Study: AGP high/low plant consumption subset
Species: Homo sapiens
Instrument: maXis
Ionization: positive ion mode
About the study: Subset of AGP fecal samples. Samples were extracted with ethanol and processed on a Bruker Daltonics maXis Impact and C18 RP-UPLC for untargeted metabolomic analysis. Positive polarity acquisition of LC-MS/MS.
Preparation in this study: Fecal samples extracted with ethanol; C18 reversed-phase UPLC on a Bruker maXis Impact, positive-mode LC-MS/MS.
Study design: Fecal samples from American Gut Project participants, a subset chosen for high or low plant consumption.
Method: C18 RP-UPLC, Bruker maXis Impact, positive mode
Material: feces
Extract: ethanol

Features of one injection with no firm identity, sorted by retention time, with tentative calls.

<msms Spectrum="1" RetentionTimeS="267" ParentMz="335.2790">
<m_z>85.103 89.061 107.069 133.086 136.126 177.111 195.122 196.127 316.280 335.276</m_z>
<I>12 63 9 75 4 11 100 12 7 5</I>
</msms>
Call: Likely formula C18H38O5 ([M+H]+, ion C18H39O5+). A better scan would help confirm this.
Peak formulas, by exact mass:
- 195.122 = C8H19O5+
Possible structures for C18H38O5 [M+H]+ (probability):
- 2-[2-[2-(2-decoxyethoxy)ethoxy]ethoxy]ethanol, CCCCCCCCCCOCCOCCOCCOCCO (28%)
- something else (72%)

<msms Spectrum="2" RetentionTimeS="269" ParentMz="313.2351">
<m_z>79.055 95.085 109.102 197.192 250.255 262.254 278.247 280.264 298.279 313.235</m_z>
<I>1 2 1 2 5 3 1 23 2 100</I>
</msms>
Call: The ion is C16H34NaO4+. This ion alone may not settle the call.

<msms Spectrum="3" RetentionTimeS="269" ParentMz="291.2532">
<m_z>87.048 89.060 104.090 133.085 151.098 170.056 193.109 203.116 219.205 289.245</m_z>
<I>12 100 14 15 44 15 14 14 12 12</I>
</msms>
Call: Likely formula C16H34O4 ([M+H]+, ion C16H35O4+). Likely class: Organooxygen compounds.
Peak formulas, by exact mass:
- 151.098 = C6H15O4+
Possible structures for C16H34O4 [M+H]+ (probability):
- 2-[2-(2-decoxyethoxy)ethoxy]ethanol, CCCCCCCCCCOCCOCCOCCO (40%)
- something else (60%)

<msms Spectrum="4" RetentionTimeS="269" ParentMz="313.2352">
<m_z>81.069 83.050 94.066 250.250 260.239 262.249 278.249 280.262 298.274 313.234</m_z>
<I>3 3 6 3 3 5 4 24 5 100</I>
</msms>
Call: The ion is C16H34NaO4+. This ion alone may not settle the call.

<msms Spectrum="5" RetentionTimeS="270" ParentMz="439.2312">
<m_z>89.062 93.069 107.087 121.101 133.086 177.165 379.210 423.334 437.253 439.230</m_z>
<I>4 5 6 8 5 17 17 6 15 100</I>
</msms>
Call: Tentative composition C21H36NaO8+. A better scan would help confirm this.
Peak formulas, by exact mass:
- 439.230 = precursor
- 379.210 = C19H32NaO6+ (C2H4O2 lost)
- 177.165 = C13H21+
- 133.086 = C6H13O3+
- 121.101 = C9H13+
- 93.069 = C7H9+

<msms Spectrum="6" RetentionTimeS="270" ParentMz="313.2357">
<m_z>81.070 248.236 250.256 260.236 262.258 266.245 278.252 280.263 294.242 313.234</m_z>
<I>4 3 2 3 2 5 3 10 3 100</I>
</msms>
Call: By mass alone: 81.070 C6H9+. Formula: undetermined. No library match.

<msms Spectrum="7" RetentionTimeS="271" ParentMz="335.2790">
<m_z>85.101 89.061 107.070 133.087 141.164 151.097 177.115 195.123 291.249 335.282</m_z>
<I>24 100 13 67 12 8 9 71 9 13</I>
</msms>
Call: Likely formula C18H38O5 ([M+H]+, ion C18H39O5+). A better scan would help confirm this.
Peak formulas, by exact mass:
- 335.282 = precursor
- 195.123 = C8H19O5+
- 151.097 = C6H15O4+
- 141.164 = C10H21+
- 107.070 = C4H11O3+
- 85.101 = C6H13+
Possible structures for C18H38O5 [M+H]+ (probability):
- 2-[2-[2-(2-decoxyethoxy)ethoxy]ethoxy]ethanol, CCCCCCCCCCOCCOCCOCCOCCO (28%)
- something else (72%)

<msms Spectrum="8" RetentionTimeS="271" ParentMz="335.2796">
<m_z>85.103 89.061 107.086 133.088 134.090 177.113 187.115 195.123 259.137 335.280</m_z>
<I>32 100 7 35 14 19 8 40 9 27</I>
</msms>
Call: Likely formula C18H38O5 ([M+H]+, ion C18H39O5+). A better scan would help confirm this.
Peak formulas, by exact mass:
- 335.280 = precursor
- 195.123 = C8H19O5+
- 107.086 = C8H11+
Possible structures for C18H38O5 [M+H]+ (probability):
- 2-[2-[2-(2-decoxyethoxy)ethoxy]ethoxy]ethanol, CCCCCCCCCCOCCOCCOCCOCCO (28%)
- something else (72%)

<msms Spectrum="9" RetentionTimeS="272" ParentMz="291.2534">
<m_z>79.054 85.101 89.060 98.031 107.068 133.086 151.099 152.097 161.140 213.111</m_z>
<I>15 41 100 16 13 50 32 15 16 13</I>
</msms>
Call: Likely formula C16H34O4 ([M+H]+, ion C16H35O4+). Likely class: Organooxygen compounds.
Peak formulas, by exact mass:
- 85.101 = C6H13+
- 79.054 = C6H7+
Possible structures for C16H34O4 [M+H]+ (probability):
- 2-[2-(2-decoxyethoxy)ethoxy]ethanol, CCCCCCCCCCOCCOCCOCCO (39%)
- 2-[2-[2-(3-methylnonoxy)ethoxy]ethoxy]ethanol, CCCCCCC(C)CCOCCOCCOCCO (4%)
- something else (57%)

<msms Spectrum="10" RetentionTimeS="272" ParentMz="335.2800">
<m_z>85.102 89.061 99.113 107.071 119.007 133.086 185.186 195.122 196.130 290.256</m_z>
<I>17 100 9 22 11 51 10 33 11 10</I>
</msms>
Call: The ion is C18H39O5+. A better scan would help confirm this.

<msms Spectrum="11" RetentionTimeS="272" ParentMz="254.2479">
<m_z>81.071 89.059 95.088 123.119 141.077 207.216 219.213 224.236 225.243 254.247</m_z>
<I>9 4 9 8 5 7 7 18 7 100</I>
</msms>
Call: The ion is C16H32NO+. A better scan would help confirm this.

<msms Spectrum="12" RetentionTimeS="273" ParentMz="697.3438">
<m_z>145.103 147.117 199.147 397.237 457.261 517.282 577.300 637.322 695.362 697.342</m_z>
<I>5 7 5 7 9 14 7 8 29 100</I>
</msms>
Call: Neutral losses: C2H4O2 to 637.322, C6H12O6 to 517.282. By mass alone: 147.117 C11H15+. Formula: undetermined. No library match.

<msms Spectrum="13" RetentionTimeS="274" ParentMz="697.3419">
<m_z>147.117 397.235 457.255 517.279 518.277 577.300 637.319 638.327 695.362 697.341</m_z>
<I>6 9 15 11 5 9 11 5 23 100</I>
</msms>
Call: Neutral losses: C2H4O2 to 637.319, C6H12O6 to 517.279. By mass alone: 147.117 C11H15+. Formula: undetermined. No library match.

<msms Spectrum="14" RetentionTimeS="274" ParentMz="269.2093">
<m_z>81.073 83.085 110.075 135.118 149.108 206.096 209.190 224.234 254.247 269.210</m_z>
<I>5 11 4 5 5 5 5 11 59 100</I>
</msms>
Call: Formula: undetermined. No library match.

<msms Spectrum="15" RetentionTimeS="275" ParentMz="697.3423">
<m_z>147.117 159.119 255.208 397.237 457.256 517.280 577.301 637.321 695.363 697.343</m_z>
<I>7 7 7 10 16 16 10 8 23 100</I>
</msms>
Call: Neutral losses: C2H4O2 to 637.321, C6H12O6 to 517.280. By mass alone: 147.117 C11H15+. Formula: undetermined. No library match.

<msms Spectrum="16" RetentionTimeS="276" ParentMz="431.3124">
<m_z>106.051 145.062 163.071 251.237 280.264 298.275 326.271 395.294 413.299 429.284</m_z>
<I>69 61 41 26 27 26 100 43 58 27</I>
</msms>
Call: The ion is C22H43N2O6+. A better scan would help confirm this.

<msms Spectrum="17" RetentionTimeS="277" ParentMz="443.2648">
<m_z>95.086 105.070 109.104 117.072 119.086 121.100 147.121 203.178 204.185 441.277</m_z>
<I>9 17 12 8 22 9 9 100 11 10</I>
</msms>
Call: The ion is C23H39O8+. A better scan would help confirm this.

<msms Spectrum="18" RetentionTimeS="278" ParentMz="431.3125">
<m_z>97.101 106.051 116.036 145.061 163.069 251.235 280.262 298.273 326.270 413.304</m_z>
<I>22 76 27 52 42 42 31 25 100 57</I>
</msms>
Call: The ion is C22H43N2O6+. A better scan would help confirm this.

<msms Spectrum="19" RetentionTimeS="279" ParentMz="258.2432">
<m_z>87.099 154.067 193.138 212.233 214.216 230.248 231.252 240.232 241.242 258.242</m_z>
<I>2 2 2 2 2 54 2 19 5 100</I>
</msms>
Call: Neutral losses: H2O to 240.232, CO to 230.248. Candidate ion formulas, none certain: C15H32NO2+ (40% of fragment height). Top candidate: [M+H]+ of C15H31NO2. Assuming C15H32NO2+: fragment formulas: 240.232 C15H30NO+, 230.248 C14H32NO+. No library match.

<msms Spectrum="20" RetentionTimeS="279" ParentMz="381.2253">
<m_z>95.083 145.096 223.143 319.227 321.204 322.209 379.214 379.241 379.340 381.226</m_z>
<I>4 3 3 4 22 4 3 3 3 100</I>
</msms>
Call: Tentative composition C19H34NaO6+.

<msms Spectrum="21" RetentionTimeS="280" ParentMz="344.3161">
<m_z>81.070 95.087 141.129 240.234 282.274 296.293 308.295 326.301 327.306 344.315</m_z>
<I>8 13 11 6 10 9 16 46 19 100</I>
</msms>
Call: The ion is C20H42NO3+.

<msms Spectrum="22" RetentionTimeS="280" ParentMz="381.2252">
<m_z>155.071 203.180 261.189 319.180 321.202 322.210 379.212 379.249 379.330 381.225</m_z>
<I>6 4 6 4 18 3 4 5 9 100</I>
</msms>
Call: Tentative composition C19H34NaO6+. A better scan would help confirm this.

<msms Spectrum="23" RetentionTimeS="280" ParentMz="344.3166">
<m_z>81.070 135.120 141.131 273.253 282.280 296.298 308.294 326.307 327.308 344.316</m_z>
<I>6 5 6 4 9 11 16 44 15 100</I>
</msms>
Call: Likely formula C20H41NO3 ([M+H]+, ion C20H42NO3+).
Peak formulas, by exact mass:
- 344.316 = precursor
- 326.307 = C20H40NO2+ (H2O lost)
- 308.294 = C20H38NO+ (2 H2O lost)
- 282.280 = C18H36NO+ (C2H6O2 lost)
- 81.070 = C6H9+

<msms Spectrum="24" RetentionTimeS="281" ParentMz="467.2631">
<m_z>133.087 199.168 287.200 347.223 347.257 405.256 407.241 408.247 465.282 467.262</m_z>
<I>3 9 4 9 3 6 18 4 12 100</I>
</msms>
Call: Tentative composition C23H40NaO8+. A better scan would help confirm this.

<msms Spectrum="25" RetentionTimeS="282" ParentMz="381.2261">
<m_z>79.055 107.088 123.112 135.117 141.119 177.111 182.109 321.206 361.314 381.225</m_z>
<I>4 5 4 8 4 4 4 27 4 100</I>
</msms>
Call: Tentative composition C19H34NaO6+. A better scan would help confirm this.

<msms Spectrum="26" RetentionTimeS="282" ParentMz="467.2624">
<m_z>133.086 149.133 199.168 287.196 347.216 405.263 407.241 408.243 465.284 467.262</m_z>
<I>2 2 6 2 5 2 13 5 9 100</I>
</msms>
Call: Tentative composition C23H40NaO8+. A better scan would help confirm this.

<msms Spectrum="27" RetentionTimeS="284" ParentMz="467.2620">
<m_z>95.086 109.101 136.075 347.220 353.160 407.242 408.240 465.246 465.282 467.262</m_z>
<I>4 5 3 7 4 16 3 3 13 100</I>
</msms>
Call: Tentative composition C23H40NaO8+.
Peak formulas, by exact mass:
- 467.262 = precursor
- 407.242 = C21H36NaO6+ (C2H4O2 lost)
- 347.220 = C19H32NaO4+
- 109.101 = C8H13+
- 95.086 = C7H11+

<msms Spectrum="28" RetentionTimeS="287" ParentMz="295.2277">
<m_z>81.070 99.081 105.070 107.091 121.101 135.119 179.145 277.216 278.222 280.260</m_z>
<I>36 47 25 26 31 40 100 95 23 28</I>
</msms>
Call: The ion is C18H31O3+. A better scan would help confirm this. Much of the strong signal is not assigned to this ion.

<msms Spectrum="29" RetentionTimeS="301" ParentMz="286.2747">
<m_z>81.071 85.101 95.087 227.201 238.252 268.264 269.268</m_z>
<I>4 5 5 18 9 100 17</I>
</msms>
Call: [M+H]+ of C17H35NO2; a weak lead is 1-aminoheptadec-3-ene-1,2-diol, CCCCCCCCCCCCCC=CC(O)C(N)O or something close to it.
Peak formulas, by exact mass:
- 268.264 = C17H34NO+ (H2O lost)
- 238.252 = C16H32N+ (CH4O2 lost)
- 227.201 = C14H27O2+ (C3H9N lost)
- 85.101 = C6H13+

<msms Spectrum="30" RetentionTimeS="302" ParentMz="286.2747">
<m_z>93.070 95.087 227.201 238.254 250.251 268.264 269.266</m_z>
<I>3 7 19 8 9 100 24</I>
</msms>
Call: [M+H]+ of C17H35NO2; a weak lead is 1-aminoheptadec-3-ene-1,2-diol, CCCCCCCCCCCCCC=CC(O)C(N)O or something close to it.
Peak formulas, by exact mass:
- 268.264 = C17H34NO+ (H2O lost)
- 238.254 = C16H32N+ (CH4O2 lost)
- 227.201 = C14H27O2+ (C3H9N lost)
- 95.087 = C7H11+

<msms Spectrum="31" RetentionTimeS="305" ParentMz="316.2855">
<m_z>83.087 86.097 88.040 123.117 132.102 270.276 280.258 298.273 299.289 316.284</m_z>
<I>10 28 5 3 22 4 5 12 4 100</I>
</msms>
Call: Likely formula C18H37NO3 ([M+H]+, ion C18H38NO3+).
Peak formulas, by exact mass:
- 316.284 = precursor
- 132.102 = C6H14NO2+
- 123.117 = C9H15+
- 88.040 = C3H6NO2+
- 86.097 = C5H12N+

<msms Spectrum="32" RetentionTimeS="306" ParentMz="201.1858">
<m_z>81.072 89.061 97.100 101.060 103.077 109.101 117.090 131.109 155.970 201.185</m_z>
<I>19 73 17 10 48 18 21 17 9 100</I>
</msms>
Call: Tentative composition C12H25O2+.

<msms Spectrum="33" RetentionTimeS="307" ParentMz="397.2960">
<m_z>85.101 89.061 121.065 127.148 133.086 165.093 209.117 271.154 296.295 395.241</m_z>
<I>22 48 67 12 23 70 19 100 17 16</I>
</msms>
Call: Tentative composition C23H41O5+. A better scan would help confirm this.
Peak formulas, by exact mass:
- 271.154 = C14H23O5+
- 209.117 = C12H17O3+
- 127.148 = C9H19+
- 121.065 = C8H9O+
- 85.101 = C6H13+

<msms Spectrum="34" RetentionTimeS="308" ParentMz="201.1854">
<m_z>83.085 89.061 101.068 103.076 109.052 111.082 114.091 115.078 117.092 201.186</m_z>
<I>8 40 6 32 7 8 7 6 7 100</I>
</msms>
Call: Likely formula C12H24O2 ([M+H]+, ion C12H25O2+).
